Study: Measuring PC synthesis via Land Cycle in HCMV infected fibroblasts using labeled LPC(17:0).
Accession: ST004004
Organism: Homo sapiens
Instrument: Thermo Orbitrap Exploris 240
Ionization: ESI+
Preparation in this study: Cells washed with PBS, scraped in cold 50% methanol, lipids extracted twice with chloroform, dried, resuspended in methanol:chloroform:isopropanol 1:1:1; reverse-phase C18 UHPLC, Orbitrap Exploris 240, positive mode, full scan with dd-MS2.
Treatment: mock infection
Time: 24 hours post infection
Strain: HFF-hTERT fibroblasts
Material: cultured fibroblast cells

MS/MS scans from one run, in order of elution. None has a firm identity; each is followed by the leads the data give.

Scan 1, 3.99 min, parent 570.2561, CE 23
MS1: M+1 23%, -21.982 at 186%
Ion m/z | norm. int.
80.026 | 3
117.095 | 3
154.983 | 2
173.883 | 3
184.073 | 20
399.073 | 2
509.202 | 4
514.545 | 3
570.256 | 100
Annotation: Unassigned.

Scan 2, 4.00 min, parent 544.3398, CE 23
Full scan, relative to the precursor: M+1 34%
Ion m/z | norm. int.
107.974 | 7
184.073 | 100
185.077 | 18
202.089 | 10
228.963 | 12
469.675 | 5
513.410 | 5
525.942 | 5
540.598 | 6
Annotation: Best ion formula, uncertain: C28H51NO7P+. Confidence 0.87.
Fragment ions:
- 184.073 = C5H15NO4P+

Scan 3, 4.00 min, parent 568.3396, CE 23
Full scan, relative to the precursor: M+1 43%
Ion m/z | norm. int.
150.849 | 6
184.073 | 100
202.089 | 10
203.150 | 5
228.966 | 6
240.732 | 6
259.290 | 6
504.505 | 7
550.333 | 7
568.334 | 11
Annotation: Tentatively the lipid LPC 22:6 (C30H50NO7P, [M+H]+). A better scan would help confirm this. Confidence 0.55.
Fragment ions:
- 184.073 = C5H15NO4P+
- 568.334 = precursor

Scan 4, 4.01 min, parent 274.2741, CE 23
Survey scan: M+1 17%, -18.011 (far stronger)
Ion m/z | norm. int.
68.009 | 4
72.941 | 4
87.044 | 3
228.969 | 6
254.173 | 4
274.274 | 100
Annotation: Best ion formula, uncertain: C16H36NO2+.

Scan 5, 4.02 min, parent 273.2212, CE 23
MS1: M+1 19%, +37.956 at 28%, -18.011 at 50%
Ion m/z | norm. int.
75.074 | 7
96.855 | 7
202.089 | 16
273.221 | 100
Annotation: Best ion formula, uncertain: C19H29O+.

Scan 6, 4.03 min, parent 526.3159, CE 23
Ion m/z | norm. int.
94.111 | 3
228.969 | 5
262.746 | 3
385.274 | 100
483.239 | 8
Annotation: Formula candidates: C31H44NO6+ 0.30. The spectrum may be mixed.

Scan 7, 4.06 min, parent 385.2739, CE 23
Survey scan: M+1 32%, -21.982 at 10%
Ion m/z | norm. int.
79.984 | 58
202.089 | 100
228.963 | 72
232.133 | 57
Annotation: Best ion formula, uncertain: C25H37O3+. A better scan would help confirm this. Much of the strong signal is not assigned to this ion.

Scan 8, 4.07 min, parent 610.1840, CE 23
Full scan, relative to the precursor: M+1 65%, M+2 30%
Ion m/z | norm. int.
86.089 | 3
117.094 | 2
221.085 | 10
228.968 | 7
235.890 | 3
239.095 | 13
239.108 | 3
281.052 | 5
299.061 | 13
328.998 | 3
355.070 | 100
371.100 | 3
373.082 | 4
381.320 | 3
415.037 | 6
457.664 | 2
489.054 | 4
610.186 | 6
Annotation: Reads as siloxane background ion. Confidence 0.95.

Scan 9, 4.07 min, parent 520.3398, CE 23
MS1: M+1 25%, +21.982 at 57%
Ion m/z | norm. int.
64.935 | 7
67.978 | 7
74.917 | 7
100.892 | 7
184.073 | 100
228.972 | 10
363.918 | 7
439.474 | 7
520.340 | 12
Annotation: Tentatively the lipid LPC 18:2 (C26H50NO7P, [M+H]+). Confidence 0.63.
Fragment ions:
- 184.073 = C5H15NO4P+
- 520.340 = precursor

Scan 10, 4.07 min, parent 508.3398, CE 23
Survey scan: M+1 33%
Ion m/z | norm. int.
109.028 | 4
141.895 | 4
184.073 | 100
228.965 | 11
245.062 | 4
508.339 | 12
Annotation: Tentatively the lipid LPC 17:1 (C25H50NO7P, [M+H]+). Confidence 0.54.
Fragment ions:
- 184.073 = C5H15NO4P+
- 508.339 = precursor

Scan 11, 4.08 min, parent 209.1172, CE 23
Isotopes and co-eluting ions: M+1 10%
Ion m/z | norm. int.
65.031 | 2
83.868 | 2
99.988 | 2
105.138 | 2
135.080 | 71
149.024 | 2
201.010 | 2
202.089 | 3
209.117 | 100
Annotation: Best ion formula, uncertain: C12H17O3+. Confidence 0.84.
Ranked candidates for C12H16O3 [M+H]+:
- 12% ethyl 2-(4-methoxyphenyl)propanoate, CCOC(=O)C(C)c1ccc(OC)cc1
- 88% not listed
Fragment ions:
- 135.080 = C9H11O+ loss of C3H6O2
- 209.117 = precursor

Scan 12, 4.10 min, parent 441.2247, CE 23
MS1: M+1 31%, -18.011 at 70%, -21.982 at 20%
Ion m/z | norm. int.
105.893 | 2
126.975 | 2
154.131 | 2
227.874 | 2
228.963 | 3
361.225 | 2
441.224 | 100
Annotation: Best ion formula, uncertain: C24H34NaO6+. This ion alone may not settle the call.

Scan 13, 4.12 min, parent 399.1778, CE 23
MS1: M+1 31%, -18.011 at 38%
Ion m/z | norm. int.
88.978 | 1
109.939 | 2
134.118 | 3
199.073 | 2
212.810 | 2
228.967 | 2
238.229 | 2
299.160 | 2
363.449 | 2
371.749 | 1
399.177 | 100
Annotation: Best ion formula, uncertain: C21H28NaO6+. A better scan would help confirm this.

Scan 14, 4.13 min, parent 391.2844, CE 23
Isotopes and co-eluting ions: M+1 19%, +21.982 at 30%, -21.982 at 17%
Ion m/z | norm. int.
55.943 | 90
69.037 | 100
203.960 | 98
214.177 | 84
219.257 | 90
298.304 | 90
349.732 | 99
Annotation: Best ion formula, uncertain: C24H39O4+. A better scan would help confirm this. Much of the strong signal is not assigned to this ion.

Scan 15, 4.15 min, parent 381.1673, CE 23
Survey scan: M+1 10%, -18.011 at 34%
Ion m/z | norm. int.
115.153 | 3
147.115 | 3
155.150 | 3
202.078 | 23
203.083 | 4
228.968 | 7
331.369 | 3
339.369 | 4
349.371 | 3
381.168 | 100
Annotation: Best ion formula, uncertain: C21H26NaO5+. This ion alone may not settle the call.

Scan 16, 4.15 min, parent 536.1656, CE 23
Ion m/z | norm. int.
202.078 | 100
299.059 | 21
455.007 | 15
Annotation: Reads as siloxane background ion. A better scan would help confirm this. Confidence 0.93.

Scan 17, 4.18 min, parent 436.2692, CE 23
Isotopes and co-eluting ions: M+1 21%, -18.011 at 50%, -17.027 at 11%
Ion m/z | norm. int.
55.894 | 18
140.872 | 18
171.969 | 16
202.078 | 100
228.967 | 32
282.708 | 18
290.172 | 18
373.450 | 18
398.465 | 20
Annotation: Best ion formula, uncertain: C24H38NO6+. A better scan would help confirm this. Much of the strong signal is not assigned to this ion.

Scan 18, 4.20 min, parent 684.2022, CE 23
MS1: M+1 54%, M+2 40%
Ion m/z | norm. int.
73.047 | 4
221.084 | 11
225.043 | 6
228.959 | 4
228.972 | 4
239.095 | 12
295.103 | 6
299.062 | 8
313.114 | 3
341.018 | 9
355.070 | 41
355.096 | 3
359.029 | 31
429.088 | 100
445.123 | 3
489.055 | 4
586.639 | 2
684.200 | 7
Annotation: Reads as siloxane background ion. Confidence 0.95.

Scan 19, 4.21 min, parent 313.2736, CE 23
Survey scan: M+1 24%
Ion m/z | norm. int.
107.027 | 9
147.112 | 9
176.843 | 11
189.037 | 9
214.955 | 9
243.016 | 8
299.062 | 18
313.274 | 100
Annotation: Best ion formula, uncertain: C19H37O3+. A better scan would help confirm this.

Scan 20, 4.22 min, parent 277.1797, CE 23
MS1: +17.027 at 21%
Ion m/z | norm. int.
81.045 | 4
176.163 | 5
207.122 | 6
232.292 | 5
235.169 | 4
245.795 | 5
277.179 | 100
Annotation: Best ion formula, uncertain: C17H25O3+. A better scan would help confirm this.

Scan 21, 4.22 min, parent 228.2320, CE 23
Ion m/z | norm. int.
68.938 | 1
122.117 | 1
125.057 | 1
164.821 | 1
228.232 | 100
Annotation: The ion is C14H30NO+. A better scan would help confirm this.

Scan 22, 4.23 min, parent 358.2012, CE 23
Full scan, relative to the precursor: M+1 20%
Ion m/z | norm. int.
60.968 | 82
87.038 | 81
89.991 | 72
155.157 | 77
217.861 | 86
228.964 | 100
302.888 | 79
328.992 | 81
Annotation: The ion is C21H28NO4+. A better scan would help confirm this.

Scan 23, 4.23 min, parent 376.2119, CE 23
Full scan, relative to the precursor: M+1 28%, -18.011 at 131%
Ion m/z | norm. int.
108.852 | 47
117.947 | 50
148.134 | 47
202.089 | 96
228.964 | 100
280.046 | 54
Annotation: Best ion formula, uncertain: C21H30NO5+. This ion alone may not settle the call. Much of the strong signal is not assigned to this ion.

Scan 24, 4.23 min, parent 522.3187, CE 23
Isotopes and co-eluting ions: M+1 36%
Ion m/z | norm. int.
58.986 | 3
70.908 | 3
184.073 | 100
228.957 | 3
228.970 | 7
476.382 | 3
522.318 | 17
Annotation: Best ion formula, uncertain: C25H49NO8P+. Confidence 0.84.
Fragment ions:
- 184.073 = C5H15NO4P+
- 522.318 = precursor

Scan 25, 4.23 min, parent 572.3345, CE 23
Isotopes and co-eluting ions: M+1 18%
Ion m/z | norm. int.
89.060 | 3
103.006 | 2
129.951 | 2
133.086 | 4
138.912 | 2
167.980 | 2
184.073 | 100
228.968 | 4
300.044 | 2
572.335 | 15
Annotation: Best ion formula, uncertain: C29H51NO8P+. A better scan would help confirm this. Confidence 0.71.
Fragment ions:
- 184.073 = C5H15NO4P+
- 572.335 = precursor
